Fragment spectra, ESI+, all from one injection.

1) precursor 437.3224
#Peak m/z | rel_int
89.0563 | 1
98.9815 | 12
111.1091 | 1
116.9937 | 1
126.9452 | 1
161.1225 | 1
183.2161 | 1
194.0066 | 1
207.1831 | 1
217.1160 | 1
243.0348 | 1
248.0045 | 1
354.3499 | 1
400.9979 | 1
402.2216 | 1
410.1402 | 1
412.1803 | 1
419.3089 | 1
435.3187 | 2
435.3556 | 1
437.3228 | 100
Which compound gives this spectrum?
Tentative composition C24H46NaO5+. This ion alone may not settle the call. It comes off at 464 s.

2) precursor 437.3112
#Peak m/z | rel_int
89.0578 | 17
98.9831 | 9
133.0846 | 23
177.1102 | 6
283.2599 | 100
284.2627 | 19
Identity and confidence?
Tentative composition C22H45O8+. This scan alone may not settle the call. Much of the strong signal is not assigned to this ion. It comes off at 444 s.

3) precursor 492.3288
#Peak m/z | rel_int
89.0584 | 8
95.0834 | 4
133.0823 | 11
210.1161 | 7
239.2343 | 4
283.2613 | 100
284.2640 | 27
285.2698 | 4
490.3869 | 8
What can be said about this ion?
Tentative composition C28H46NO6+. This scan alone may not settle the call. It comes off at 442 s.
Assigned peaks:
- 283.2613 C18H35O2+

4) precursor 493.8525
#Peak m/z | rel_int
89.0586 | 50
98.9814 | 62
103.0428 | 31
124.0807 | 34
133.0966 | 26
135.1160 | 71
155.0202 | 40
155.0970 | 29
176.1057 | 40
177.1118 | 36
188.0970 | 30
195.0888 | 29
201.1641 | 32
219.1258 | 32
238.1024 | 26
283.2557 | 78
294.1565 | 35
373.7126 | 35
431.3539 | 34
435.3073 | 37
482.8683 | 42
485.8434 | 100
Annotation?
Low-mass fragments fit 135.1160 C10H15+, 133.0966 C5H13N2O2+, 89.0586 C4H9O2+. Often a marker: 89.0586 (polyethylene glycol unit); isomers are possible. No confident formula. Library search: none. It comes off at 461 s.

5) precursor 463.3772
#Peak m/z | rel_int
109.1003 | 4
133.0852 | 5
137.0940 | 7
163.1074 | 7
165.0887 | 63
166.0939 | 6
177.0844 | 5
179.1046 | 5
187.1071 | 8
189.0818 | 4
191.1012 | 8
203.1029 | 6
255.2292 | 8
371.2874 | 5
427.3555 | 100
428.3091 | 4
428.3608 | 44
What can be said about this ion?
The ion is C29H51O4+. This scan alone may not settle the call. It comes off at 449 s.

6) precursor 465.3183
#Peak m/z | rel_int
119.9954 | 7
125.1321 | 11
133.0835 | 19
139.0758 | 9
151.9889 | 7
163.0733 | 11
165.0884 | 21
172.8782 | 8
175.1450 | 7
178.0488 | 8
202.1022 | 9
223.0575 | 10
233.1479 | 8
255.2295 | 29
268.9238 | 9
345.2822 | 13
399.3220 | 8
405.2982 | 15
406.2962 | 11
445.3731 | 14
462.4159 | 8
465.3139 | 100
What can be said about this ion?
Mass differences fit C2H4O2 to 405.2982. Low-mass fragments fit 139.0758 C8H11O2+, 125.1321 C9H17+. No confident formula. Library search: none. It comes off at 462 s.

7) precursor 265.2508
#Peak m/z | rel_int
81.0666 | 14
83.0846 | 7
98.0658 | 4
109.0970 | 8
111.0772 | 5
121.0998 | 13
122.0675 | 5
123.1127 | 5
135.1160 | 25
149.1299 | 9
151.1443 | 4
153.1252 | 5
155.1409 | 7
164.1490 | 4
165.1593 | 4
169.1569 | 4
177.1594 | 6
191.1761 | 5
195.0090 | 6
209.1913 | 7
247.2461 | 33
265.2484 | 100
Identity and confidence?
Low-mass fragments fit 135.1160 C10H15+, 83.0846 C6H11+. No confident formula. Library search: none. It comes off at 463 s.

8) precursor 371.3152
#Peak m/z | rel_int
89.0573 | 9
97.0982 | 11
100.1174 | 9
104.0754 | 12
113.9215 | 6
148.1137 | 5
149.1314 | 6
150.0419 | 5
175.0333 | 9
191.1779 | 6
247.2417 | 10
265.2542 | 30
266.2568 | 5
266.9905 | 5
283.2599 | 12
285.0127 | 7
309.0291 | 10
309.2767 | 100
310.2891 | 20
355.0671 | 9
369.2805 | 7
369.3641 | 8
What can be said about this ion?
Tentative composition C22H43O4+. It comes off at 466 s.
Assigned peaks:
- 149.1314 C11H17+
- 191.1779 C14H23+ loss of C8H20O4
- 309.2767 C20H37O2+ loss of C2H6O2

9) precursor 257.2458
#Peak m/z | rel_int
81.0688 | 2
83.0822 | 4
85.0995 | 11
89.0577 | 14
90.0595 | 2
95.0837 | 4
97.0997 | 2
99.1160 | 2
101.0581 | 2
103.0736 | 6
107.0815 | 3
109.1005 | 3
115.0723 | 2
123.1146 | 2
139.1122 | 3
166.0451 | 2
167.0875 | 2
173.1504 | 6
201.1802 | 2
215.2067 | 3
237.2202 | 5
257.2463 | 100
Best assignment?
Tentative composition C16H33O2+. This scan alone may not settle the call. It comes off at 458 s.

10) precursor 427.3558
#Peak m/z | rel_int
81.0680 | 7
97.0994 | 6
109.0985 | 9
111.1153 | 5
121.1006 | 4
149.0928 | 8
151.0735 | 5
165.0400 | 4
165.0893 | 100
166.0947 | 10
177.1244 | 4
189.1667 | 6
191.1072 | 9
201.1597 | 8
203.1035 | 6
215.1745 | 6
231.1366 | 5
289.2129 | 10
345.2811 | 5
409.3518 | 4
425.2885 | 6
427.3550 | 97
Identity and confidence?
The ion is C29H47O2+. This scan alone may not settle the call. Much of the strong signal is not assigned to this ion. It comes off at 448 s.

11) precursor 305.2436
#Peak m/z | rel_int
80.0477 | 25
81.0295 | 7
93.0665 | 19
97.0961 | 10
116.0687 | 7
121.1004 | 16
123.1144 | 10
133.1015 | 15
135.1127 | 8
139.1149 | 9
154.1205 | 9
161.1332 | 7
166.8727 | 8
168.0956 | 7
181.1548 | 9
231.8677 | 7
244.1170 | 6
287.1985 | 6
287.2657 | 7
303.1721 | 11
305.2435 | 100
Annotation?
Tentative composition C18H34NaO2+. This ion alone may not settle the call. It comes off at 464 s.

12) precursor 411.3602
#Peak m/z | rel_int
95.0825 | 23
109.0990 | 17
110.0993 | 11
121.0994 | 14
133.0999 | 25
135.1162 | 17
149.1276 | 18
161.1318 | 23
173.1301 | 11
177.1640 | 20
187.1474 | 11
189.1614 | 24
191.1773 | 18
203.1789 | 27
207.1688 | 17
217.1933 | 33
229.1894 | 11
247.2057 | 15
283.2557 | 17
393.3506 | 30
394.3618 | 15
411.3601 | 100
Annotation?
The ion is C29H47O+. This scan alone may not settle the call. It comes off at 444 s.

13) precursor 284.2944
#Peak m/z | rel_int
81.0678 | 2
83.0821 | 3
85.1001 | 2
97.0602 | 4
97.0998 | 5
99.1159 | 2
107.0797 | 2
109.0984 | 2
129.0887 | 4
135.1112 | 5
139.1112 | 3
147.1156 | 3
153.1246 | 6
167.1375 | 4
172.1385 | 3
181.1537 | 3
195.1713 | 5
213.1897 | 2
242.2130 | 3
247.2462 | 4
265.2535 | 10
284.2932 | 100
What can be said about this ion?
Tentative composition C18H38NO+. It comes off at 466 s.

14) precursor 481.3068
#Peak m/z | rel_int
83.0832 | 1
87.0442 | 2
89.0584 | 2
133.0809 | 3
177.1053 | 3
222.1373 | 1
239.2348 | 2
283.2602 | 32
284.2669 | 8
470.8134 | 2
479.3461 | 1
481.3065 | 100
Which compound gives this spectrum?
Tentative composition C29H46KO3+. This ion alone may not settle the call. It comes off at 443 s.

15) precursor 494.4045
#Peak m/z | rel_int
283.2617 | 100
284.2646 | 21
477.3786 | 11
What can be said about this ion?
The ion is C26H56NO7+. Much of the strong signal is not assigned to this ion. It comes off at 457 s.

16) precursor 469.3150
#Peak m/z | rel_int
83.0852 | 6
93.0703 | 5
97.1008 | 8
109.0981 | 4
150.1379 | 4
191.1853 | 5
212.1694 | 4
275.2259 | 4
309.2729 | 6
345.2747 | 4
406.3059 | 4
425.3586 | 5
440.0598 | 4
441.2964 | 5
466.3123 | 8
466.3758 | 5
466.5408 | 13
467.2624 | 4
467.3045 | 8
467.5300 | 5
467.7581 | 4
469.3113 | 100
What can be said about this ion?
Low-mass fragments fit 97.1008 C7H13+, 93.0703 C7H9+, 83.0852 C6H11+. No confident formula. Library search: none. It comes off at 461 s.

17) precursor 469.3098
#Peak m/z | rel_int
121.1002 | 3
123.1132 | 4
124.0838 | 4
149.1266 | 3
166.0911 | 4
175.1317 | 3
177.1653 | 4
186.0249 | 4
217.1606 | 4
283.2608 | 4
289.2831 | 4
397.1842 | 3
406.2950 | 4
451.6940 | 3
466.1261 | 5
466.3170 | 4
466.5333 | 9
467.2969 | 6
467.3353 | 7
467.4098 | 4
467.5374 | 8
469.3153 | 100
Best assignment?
Low-mass fragments fit 121.1002 C9H13+. No confident formula. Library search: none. It comes off at 462 s.

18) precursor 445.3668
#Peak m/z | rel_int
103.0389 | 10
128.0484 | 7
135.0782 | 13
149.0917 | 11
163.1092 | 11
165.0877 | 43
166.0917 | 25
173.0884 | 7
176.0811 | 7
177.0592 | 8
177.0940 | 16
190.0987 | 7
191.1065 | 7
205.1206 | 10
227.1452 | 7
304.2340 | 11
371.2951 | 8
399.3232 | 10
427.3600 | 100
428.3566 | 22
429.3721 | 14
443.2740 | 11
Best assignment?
Tentative composition C29H49O3+. Much of the strong signal is not assigned to this ion. It comes off at 448 s.

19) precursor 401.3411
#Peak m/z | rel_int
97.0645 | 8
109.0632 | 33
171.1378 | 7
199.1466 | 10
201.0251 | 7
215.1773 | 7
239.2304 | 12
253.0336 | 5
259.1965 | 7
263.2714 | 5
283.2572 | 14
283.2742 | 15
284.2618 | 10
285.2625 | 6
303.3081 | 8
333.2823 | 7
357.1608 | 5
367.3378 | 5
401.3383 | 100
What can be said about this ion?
The ion is C27H45O2+. This scan alone may not settle the call. It comes off at 445 s.

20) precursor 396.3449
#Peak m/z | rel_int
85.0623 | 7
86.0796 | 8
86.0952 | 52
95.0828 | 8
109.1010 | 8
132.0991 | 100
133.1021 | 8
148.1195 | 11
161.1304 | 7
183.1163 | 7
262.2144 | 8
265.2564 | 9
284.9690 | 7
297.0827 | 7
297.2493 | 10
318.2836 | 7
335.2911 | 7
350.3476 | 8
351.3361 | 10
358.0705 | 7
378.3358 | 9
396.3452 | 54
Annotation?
The ion is C24H46NO3+. This scan alone may not settle the call. Much of the strong signal is not assigned to this ion. It comes off at 463 s.

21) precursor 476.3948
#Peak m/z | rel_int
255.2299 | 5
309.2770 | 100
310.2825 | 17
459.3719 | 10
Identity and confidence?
Tentative composition C26H54NO6+. This scan alone may not settle the call. Much of the strong signal is not assigned to this ion. It comes off at 463 s.

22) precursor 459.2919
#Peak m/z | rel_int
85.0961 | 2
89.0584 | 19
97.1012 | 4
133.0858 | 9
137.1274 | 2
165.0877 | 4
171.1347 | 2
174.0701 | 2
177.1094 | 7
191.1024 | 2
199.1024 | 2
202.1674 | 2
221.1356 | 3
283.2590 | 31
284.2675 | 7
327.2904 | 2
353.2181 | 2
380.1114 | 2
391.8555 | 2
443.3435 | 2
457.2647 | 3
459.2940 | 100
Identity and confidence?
Tentative composition C24H43O8+. This scan alone may not settle the call. It comes off at 444 s.

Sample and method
Organism: Homo sapiens
Acquired on: maXis impact HD
Method: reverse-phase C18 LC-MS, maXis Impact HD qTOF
Material: stool (fecal swab)
Extract: 90% ethanol-water
Data set: American Gut Phase 1 - Metabolomics
Keywords: human, stool, fecal, metabolome
